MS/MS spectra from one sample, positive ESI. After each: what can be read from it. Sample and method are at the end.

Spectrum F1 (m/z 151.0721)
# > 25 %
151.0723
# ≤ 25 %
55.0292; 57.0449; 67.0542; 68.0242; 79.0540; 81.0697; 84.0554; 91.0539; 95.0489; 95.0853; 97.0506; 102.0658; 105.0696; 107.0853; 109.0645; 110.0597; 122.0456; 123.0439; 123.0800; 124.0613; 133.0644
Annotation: Small ions: 110.0597 C6H8NO+, 97.0506 C3H5N4+, 95.0489 C6H7O+, 84.0554 C3H6N3+, 68.0242 C2H2N3+, 67.0542 C5H7+, 57.0449 C2H5N2+. No formula scored well. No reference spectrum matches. It comes off at 184 s.

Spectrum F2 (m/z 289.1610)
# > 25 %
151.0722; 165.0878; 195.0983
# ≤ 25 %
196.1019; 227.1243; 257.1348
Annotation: [M+H]+ of C10H20N6O4; best candidate, uncertain: COCN(CO)c1nc(N)nc(N(COC)COC)n1. Likely class: Organooxygen compounds. Estimated probability 0.50. It comes off at 185 s.
Peaks: 195.0983 C7H11N6O+ (C3H10O3 lost); 227.1243 C8H15N6O2+ (C2H6O2 lost); 257.1348 C9H17N6O3+ (CH4O lost)
Possible structures for C10H20N6O4 [M+H]+ (probability): COCN(CO)c1nc(N)nc(N(COC)COC)n1 0.50; COCNc1nc(NCOC)nc(N(CO)COC)n1 0.13; something else 0.37

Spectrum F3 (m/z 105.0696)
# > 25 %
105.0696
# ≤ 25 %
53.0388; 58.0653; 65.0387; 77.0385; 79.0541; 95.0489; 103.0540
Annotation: Composition C8H9+; not identified further. It comes off at 194 s.

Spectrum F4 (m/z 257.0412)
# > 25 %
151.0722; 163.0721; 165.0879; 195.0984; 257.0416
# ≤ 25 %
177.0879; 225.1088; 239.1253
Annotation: Composition C12H10NaO5+; not identified further. Another ion of the same compound would help confirm this. Much of the strong signal is not assigned to this ion. It comes off at 181 s.

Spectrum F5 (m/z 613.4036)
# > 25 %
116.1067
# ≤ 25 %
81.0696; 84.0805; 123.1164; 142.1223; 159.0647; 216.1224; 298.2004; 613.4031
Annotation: Tentative composition C32H57N2O9+. Estimated probability 0.78. It comes off at 190 s.
Peaks: 81.0696 C6H9+; 84.0805 C5H10N+; 116.1067 C6H14NO+; 123.1164 C9H15+; 142.1223 C8H16NO+; 216.1224 C10H18NO4+; 298.2004 C16H28NO4+; 613.4031 C32H57N2O9+ (precursor)

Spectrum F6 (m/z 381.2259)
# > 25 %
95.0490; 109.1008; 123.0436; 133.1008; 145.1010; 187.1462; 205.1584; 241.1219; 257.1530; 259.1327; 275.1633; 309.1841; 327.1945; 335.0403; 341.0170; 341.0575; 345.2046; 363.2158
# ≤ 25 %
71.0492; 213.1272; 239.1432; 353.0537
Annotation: Neutral losses: H2O to 363.2158, 2 H2O to 345.2046, 3 H2O to 327.1945. Formula candidates: C21H33O6+ (57% of fragment height). The first would be C21H32O6 as [M+H]+. Assuming C21H33O6+: fragments: 363.2158 C21H31O5+, 345.2046 C21H29O4+, 327.1945 C21H27O3+, 309.1841 C21H25O2+, 275.1633 C17H23O3+, 205.1584 C14H21O+, 145.1010 C11H13+, 133.1008 C10H13+, 123.0436 C7H7O2+, 109.1008 C8H13+, 95.0490 C6H7O+, 71.0492 C4H7O+. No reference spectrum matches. It comes off at 195 s.

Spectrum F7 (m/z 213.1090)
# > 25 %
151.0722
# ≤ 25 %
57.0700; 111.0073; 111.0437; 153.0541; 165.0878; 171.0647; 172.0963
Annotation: Small ions: 172.0963 C8H14NO3+, 153.0541 C8H9O3+, 57.0700 C4H9+. Formula candidates: C9H18NaO4+ (59% of fragment height). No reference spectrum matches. It comes off at 184 s.

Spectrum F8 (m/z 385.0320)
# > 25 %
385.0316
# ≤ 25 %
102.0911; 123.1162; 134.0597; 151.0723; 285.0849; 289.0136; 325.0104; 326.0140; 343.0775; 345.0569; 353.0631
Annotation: Tentative composition C14H16Cl2N2NaO5+. Another ion of the same compound would help confirm this. Estimated probability 0.73. It comes off at 187 s.
Peaks: 102.0911 C5H12NO+; 123.1162 C9H15+; 134.0597 C8H8NO+; 151.0723 C7H12NaO2+; 289.0136 C11H11Cl2N2O3+ (C3H5NaO2 lost); 325.0104 C12H12Cl2N2NaO3+ (C2H4O2 lost); 385.0316 C14H16Cl2N2NaO5+ (precursor)

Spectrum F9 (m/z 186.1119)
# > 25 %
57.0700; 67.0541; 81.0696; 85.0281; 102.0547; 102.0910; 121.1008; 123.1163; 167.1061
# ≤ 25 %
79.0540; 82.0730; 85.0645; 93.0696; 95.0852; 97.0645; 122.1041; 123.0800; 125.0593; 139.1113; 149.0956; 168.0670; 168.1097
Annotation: Likely formula C9H15NO3 ([M+H]+, ion C9H16NO3+). This scan alone may not settle the call. Estimated probability 0.77. It comes off at 185 s.
Peaks: 57.0700 C4H9+; 67.0541 C5H7+; 79.0540 C6H7+; 81.0696 C6H9+; 85.0281 C4H5O2+; 85.0645 C5H9O+; 93.0696 C7H9+ (C2H7NO3 lost); 95.0852 C7H11+ (C2H5NO3 lost); 97.0645 C6H9O+ (C3H7NO2 lost); 102.0547 C4H8NO2+ (C5H8O lost); 102.0910 C5H12NO+ (C4H4O2 lost); 123.0800 C8H11O+ (CH5NO2 lost); 125.0593 C7H9O2+ (C2H7NO lost)
Possible structures for C9H15NO3 [M+H]+ (probability): CC(=O)CC(=O)NC(=O)CC(C)C (in silico) 0.06; 2-methyl-N-(3-oxobutanoyl)butanamide, CCC(C)C(=O)NC(=O)CC(C)=O 0.05; N-(3-oxobutanoyl)pentanamide, CCCCC(=O)NC(=O)CC(C)=O 0.04; something else 0.85

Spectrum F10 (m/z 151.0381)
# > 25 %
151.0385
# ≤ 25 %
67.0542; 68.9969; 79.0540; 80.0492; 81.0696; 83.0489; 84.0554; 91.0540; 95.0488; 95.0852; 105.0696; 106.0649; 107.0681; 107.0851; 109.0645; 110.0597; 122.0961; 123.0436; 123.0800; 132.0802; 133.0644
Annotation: Tentative composition C8H7O3+. This scan alone may not settle the call. It comes off at 189 s.

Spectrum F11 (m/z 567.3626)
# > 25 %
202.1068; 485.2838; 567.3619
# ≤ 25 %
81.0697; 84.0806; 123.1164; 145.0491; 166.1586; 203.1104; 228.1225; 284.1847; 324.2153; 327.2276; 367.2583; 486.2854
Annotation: Likely formula C30H50N2O8 ([M+H]+, ion C30H51N2O8+). Estimated probability 0.89. It comes off at 179 s.
Peaks: 81.0697 C6H9+; 84.0806 C5H10N+; 123.1164 C9H15+; 145.0491 C6H9O4+; 166.1586 C11H20N+; 202.1068 C9H16NO4+; 228.1225 C11H18NO4+; 284.1847 C15H26NO4+; 324.2153 C18H30NO4+; 485.2838 C24H41N2O8+ (C6H10 lost); 567.3619 C30H51N2O8+ (precursor)

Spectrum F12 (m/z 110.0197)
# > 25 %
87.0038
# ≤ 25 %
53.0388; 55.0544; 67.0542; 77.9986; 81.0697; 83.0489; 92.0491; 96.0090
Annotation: No formula scored well. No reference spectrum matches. It comes off at 193 s.

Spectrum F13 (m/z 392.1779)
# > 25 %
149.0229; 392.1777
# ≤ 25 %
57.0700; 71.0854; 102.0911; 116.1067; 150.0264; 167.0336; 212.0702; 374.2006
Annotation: Likely formula C17H27N3O6 ([M+Na]+, ion C17H27N3NaO6+). Another ion of the same compound would help confirm this. Estimated probability 0.84. It comes off at 192 s.
Peaks: 57.0700 C4H9+; 71.0854 C5H11+; 102.0911 C5H12NO+; 149.0229 C8H5O3+; 167.0336 C8H7O4+; 392.1777 C17H27N3NaO6+ (precursor)

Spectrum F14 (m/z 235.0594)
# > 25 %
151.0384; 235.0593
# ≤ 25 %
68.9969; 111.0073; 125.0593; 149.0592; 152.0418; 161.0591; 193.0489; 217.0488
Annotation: Likely formula C12H10O5 ([M+H]+, ion C12H11O5+). Estimated probability 0.85. It comes off at 178 s.
Peaks: 68.9969 C3HO2+; 111.0073 C5H3O3+; 149.0592 C9H9O2+ (C3H2O3 lost); 151.0384 C8H7O3+ (C4H4O2 lost); 161.0591 C10H9O2+ (C2H2O3 lost); 193.0489 C10H9O4+ (C2H2O lost); 217.0488 C12H9O4+ (H2O lost); 235.0593 C12H11O5+ (precursor)
Possible structures for C12H10O5 [M+H]+ (probability): 6-(2,4-dihydroxy-6-methylphenyl)-4-hydroxypyran-2-one, Cc1cc(O)cc(O)c1-c1cc(O)cc(=O)o1 0.37; 3-acetyl-4,7-dihydroxy-5-methylchromen-2-one, CC(=O)c1c(O)c2c(C)cc(O)cc2oc1=O 0.12; 6-[(3,5-dihydroxyphenyl)methyl]-4-hydroxypyran-2-one, O=c1cc(O)cc(Cc2cc(O)cc(O)c2)o1 0.03; something else 0.48

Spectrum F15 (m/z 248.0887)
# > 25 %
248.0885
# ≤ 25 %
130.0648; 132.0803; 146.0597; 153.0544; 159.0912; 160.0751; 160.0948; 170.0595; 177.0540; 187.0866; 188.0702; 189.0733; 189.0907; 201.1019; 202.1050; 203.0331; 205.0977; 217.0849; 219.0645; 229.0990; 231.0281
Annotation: Tentative composition C11H15NNaO4+. This scan alone may not settle the call. It comes off at 188 s.

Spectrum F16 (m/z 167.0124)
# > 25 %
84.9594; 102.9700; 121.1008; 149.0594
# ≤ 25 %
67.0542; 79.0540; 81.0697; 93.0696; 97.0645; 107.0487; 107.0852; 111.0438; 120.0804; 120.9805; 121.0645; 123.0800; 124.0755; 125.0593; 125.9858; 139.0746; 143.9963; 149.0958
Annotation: Reads as inorganic or metal-containing ion. This scan alone may not settle the call. Estimated probability 0.78. It comes off at 182 s.

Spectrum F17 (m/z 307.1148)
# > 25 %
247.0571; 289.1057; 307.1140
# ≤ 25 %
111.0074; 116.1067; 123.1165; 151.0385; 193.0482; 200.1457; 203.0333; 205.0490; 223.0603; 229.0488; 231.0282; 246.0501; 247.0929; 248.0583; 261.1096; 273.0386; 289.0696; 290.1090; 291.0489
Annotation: Composition C14H20NaO6+; not identified further. This scan alone may not settle the call. It comes off at 185 s.

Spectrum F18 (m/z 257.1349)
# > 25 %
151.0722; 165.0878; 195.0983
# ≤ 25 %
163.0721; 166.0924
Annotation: Tentative composition C9H17N6O3+. Estimated probability 0.64. It comes off at 183 s.
Peaks: 163.0721 C6H7N6+ (C3H10O3 lost); 165.0878 C6H9N6+ (C3H8O3 lost); 195.0983 C7H11N6O+ (C2H6O2 lost)
Possible structures for C9H16N6O3 [M+H]+ (probability): COCNc1nc(NCC=O)nc(NCOC)n1 0.11; N-[4,6-bis(methoxymethylamino)-1,3,5-triazin-2-yl]acetamide, COCNc1nc(NCOC)nc(NC(C)=O)n1 0.05; something else 0.84

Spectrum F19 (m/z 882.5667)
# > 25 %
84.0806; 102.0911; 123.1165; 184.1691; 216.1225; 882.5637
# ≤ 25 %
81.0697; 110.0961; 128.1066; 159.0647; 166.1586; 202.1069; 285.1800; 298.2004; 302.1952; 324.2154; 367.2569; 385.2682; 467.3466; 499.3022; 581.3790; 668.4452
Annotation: Small ions: 166.1586 C11H20N+, 159.0647 C7H11O4+, 128.1066 C7H14NO+, 123.1165 C9H15+, 102.0911 C5H12NO+, 84.0806 C5H10N+, 81.0697 C6H9+. No formula scored well. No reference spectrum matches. It comes off at 191 s.

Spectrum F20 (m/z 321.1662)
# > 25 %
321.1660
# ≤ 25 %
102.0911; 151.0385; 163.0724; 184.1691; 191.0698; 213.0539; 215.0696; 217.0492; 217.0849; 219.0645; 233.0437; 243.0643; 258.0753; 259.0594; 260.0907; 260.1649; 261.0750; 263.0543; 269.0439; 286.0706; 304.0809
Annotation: Tentative composition C16H26NaO5+. This scan alone may not settle the call. It comes off at 192 s.

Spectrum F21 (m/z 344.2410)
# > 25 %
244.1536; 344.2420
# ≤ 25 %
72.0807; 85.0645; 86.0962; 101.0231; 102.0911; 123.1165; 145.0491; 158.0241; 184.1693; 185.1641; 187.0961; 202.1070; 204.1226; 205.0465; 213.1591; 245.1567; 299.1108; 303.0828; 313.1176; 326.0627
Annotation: Likely formula C18H33NO5 ([M+H]+, ion C18H34NO5+). This scan alone may not settle the call. Estimated probability 0.73. It comes off at 192 s.
Peaks: 72.0807 C4H10N+; 85.0645 C5H9O+; 86.0962 C5H12N+; 101.0231 C4H5O3+; 102.0911 C5H12NO+; 123.1165 C9H15+; 145.0491 C6H9O4+; 184.1693 C11H22NO+; 187.0961 C9H15O4+; 202.1070 C9H16NO4+; 204.1226 C9H18NO4+; 244.1536 C12H22NO4+; 344.2420 C18H34NO5+ (precursor)

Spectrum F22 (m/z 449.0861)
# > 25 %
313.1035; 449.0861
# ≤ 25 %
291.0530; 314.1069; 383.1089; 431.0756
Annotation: [M+Na]+ of C19H22O9S; best candidate, uncertain: Cyclosulfoxicurvularin, CC1CCCC2C(C(=O)c3c(O)cc(O)cc3CC(=O)O1)C(O)(C(=O)O)C[S+]2[O-]. Estimated probability 0.68. It comes off at 184 s.
Peaks: 291.0530 C11H15O7S+; 313.1035 C16H18NaO5+; 383.1089 C19H20NaO7+ (H2O2S lost); 449.0861 C19H22NaO9S+ (precursor)
Possible structures for C19H22O9S [M+Na]+ (probability): Cyclosulfoxicurvularin, CC1CCCC2C(C(=O)c3c(O)cc(O)cc3CC(=O)O1)C(O)(C(=O)O)C[S+]2[O-] 0.68; CC1CCCC(S(=O)CC(=O)C(=O)O)CC(=O)c2c(O)cc(O)cc2CC(=O)O1 (in silico) 0.03; something else 0.29

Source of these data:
Species: Alternaria
MS platform: Q Exactive
Run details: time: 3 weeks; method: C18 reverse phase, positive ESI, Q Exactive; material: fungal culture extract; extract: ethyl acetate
Project: Chemical and Genetic Fungal Diversity
MassIVE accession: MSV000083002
